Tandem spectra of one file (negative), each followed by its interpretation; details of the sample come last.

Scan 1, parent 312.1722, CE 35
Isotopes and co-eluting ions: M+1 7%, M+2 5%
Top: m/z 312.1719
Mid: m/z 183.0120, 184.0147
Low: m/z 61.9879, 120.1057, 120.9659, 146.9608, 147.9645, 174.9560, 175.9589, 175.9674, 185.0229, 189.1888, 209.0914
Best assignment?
The ion is C17H27O3S-. The selected precursor is its M+1 isotope peak. RT = 12.0 min

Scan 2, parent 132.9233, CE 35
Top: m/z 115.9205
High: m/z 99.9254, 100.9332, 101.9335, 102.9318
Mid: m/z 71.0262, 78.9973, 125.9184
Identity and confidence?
Reads as inorganic or metal-containing ion. Confidence 0.80. RT = 12.0 min

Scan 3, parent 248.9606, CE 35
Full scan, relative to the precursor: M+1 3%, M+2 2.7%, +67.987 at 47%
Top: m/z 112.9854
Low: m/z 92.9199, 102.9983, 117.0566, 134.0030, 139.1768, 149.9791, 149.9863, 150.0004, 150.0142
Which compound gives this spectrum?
Reads as inorganic or metal-containing ion. Confidence 0.80. RT = 12.0 min

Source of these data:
Species: Vibrio cholerae
Mass spectrometer: Thermo Fusion Orbitrap
Strain: N16961 background
Method: rp neg
Material: bacterial cells
Title: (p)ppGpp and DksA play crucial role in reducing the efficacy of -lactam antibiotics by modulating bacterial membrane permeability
